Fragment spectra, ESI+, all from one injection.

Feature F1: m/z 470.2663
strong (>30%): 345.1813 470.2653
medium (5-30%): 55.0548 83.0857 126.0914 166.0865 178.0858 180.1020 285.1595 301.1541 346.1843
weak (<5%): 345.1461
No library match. No formula scored well. Small ions: 83.0857 C6H11+, 55.0548 C4H7+. Eluted at 184 s.

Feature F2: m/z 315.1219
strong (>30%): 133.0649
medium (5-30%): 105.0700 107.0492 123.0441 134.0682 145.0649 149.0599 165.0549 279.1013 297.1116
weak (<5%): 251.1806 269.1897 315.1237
[M+H]+ of C18H18O5; a weak lead is 6-Hydroxyenterolactone, O=C1OCC(Cc2cccc(O)c2)C1Cc1cc(O)ccc1O or something close to it. Likely class: Furanoid lignans. Confidence 0.52. Eluted at 184 s.
Possible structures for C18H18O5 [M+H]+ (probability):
5-Hydroxyenterolactone, O=C1OCC(Cc2cccc(O)c2)C1Cc1cc(O)cc(O)c1, p=0.26
4'-Hydroxyenterolactone, O=C1OCC(Cc2ccc(O)c(O)c2)C1Cc1cccc(O)c1, p=0.10
4-Hydroxyenterolactone, O=C1OCC(Cc2cccc(O)c2)C1Cc1ccc(O)c(O)c1, p=0.08
6'-Hydroxyenterolactone, O=C1OCC(Cc2cc(O)ccc2O)C1Cc1cccc(O)c1, p=0.04
6-Hydroxyenterolactone, O=C1OCC(Cc2cccc(O)c2)C1Cc1cc(O)ccc1O, p=0.04
not listed, p=0.48

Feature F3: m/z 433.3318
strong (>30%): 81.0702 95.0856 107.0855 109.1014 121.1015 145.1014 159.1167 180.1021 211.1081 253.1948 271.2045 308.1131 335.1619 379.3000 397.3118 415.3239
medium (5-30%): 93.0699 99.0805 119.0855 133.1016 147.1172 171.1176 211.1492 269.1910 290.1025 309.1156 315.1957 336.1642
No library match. No formula scored well. Precursor loses 2 H2O to 397.3118, 3 H2O to 379.3000. Small ions: 159.1167 C12H15+, 145.1014 C11H13+, 133.1016 C10H13+, 121.1015 C9H13+, 109.1014 C8H13+, 107.0855 C8H11+, 95.0856 C7H11+, 81.0702 C6H9+. Eluted at 185 s.

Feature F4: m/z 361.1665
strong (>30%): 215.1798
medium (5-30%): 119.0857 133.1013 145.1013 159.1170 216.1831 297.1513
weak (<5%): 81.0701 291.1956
Fragment formulas: 215.1798 C16H23+, 145.1013 C11H13+, 133.1013 C10H13+. Tentative composition C20H25O6+. Confidence 0.74. Eluted at 185 s.

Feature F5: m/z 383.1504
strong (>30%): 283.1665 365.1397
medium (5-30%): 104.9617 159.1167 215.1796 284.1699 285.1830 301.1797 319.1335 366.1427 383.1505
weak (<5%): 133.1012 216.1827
Tentative composition C17H28NaO6S+. Confidence 0.64. Eluted at 185 s.

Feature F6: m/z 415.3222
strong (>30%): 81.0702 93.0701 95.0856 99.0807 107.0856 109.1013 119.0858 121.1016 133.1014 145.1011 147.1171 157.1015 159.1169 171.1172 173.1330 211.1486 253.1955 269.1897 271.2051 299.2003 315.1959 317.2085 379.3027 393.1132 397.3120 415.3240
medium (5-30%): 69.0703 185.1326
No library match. No formula scored well. Precursor loses H2O to 397.3120, 2 H2O to 379.3027. Small ions: 171.1172 C13H15+, 159.1169 C12H15+, 145.1011 C11H13+, 121.1016 C9H13+, 109.1013 C8H13+, 107.0856 C8H11+, 95.0856 C7H11+, 81.0702 C6H9+. Eluted at 186 s.

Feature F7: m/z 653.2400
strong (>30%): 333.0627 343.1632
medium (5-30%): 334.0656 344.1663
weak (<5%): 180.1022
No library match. Candidate ion formulas, none certain: C26H41N2O17+ 0.34. Eluted at 187 s.

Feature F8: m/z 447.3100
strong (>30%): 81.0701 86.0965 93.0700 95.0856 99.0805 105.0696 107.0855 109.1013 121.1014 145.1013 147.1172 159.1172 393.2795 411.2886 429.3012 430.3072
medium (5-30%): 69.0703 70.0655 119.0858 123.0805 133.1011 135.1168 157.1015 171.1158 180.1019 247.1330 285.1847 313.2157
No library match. No formula scored well. Precursor loses H2O to 429.3012, 2 H2O to 411.2886, 3 H2O to 393.2795. Small ions: 145.1013 C11H13+, 121.1014 C9H13+, 109.1013 C8H13+, 107.0855 C8H11+, 95.0856 C7H11+, 93.0700 C7H9+, 86.0965 C5H12N+, 81.0701 C6H9+. Commonly read as 86.0965 (leucine or isoleucine immonium), though other structures fit. Eluted at 187 s.

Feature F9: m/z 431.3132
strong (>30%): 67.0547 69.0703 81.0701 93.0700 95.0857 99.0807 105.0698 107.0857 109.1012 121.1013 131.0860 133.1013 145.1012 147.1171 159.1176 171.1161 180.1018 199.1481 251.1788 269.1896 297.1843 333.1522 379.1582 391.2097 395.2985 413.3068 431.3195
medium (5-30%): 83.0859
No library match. No formula scored well. Small ions: 145.1012 C11H13+, 121.1013 C9H13+, 109.1012 C8H13+, 107.0857 C8H11+, 99.0807 C6H11O+, 95.0857 C7H11+, 93.0700 C7H9+, 81.0701 C6H9+. Eluted at 189 s.

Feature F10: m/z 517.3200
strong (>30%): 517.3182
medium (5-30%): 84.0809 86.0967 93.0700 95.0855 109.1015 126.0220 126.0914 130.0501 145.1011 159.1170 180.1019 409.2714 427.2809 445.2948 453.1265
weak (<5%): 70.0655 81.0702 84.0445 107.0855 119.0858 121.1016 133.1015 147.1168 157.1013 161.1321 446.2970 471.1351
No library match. No formula scored well. Small ions: 159.1170 C12H15+, 145.1011 C11H13+, 130.0501 C5H8NO3+, 109.1015 C8H13+, 95.0855 C7H11+, 93.0700 C7H9+, 86.0967 C5H12N+, 84.0809 C5H10N+. Commonly read as 86.0967 (leucine or isoleucine immonium), 84.0809 (lysine or pipecolate immonium), though other structures fit. Eluted at 189 s.

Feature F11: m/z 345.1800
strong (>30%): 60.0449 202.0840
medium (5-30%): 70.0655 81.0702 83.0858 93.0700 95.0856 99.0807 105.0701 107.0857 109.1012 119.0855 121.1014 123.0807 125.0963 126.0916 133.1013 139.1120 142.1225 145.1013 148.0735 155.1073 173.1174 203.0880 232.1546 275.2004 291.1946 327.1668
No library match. No formula scored well. Small ions: 145.1013 C11H13+, 133.1013 C10H13+, 119.0855 C9H11+, 109.1012 C8H13+, 95.0856 C7H11+, 83.0858 C6H11+, 81.0702 C6H9+, 60.0449 C2H6NO+. Eluted at 189 s.

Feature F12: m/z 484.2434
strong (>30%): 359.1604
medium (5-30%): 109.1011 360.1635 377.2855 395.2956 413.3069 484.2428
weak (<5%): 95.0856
Tentative composition C26H34N3O6+. The call may need more than this one scan. Confidence 0.62. Eluted at 190 s.

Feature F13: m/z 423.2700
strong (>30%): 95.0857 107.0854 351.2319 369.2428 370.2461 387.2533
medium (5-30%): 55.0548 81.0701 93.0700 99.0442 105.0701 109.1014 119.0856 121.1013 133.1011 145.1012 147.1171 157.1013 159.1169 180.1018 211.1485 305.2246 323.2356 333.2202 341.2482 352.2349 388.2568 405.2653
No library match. No formula scored well. Small ions: 159.1169 C12H15+, 145.1012 C11H13+, 133.1011 C10H13+, 119.0856 C9H11+, 107.0854 C8H11+, 105.0701 C8H9+, 95.0857 C7H11+, 81.0701 C6H9+. Eluted at 190 s.

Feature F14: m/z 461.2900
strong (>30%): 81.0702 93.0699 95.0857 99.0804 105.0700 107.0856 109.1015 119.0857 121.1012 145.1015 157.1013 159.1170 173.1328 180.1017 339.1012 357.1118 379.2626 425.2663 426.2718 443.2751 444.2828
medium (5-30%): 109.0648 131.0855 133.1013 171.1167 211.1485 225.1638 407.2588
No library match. No formula scored well. Precursor loses 3 H2O to 407.2588. Small ions: 157.1013 C12H13+, 121.1012 C9H13+, 119.0857 C9H11+, 109.1015 C8H13+, 107.0856 C8H11+, 105.0700 C8H9+, 95.0857 C7H11+, 81.0702 C6H9+. Eluted at 190 s.

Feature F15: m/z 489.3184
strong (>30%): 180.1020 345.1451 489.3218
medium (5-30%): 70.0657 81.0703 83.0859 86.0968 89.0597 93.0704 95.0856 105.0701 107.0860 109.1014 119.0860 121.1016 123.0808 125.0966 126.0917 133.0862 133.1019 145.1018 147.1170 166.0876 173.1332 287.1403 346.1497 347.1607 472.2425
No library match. No formula scored well. Small ions: 133.0862 C6H13O3+, 121.1016 C9H13+, 109.1014 C8H13+, 107.0860 C8H11+, 95.0856 C7H11+, 89.0597 C4H9O2+, 86.0968 C5H12N+, 81.0703 C6H9+. Commonly read as 133.0862 (polyethylene glycol unit), 89.0597 (polyethylene glycol unit), 86.0968 (leucine or isoleucine immonium), though other structures fit. Eluted at 190 s.

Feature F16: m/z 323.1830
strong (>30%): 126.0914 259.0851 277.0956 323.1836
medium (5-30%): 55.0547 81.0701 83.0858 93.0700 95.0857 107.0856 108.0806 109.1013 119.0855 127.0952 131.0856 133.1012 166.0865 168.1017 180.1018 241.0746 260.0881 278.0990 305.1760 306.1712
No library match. No formula scored well. Small ions: 119.0855 C9H11+, 109.1013 C8H13+, 108.0806 C7H10N+, 95.0857 C7H11+, 93.0700 C7H9+, 83.0858 C6H11+, 81.0701 C6H9+, 55.0547 C4H7+. Eluted at 191 s.

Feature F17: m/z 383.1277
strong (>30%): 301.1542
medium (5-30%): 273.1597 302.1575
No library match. Candidate ion formulas, none certain: C17H23N2O6S+ 0.09. Eluted at 191 s.

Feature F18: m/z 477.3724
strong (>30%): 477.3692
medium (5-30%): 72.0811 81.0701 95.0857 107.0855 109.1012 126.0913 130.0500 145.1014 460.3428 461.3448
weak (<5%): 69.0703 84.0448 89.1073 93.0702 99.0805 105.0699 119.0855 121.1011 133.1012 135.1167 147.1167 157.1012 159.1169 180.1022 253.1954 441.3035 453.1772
Main product ions: 460.3428 C28H46NO4+, 130.0500 C5H8NO3+, 126.0913 C7H12NO+, 109.1012 C8H13+, 81.0701 C6H9+, 72.0811 C4H10N+. C28H49N2O4+; most likely C28H48N2O4 as [M+H]+. No structure assigned. Likely class: Steroids and steroid derivatives. Confidence 0.81. Eluted at 191 s.
Possible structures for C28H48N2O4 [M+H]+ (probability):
CC(CCC(=O)NCCCCN)C1CCC2C3C(=O)C(O)C4CC(O)CCC4(C)C3CCC12C (in silico), p=0.11
CC(CCC(=O)NCCCCN)C1CCC2C3C(=O)CC4CC(O)CCC4(C)C3CC(O)C12C (in silico), p=0.03
not listed, p=0.86

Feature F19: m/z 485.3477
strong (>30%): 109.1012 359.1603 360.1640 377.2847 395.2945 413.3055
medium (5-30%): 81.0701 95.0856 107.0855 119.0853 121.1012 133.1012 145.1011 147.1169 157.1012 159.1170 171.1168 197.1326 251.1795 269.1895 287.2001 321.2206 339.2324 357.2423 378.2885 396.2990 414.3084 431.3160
Main product ions: 413.3055 C27H41O3+, 395.2945 C27H39O2+, 109.1012 C8H13+. Tentative composition C27H49O7+. Confidence 0.59. Eluted at 192 s.

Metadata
Sample origin: Rattus norvegicus
Instrument: Q Exactive
This injection: material: feces
Title: ONR RatStudy
Keywords: Sleep Deprivation
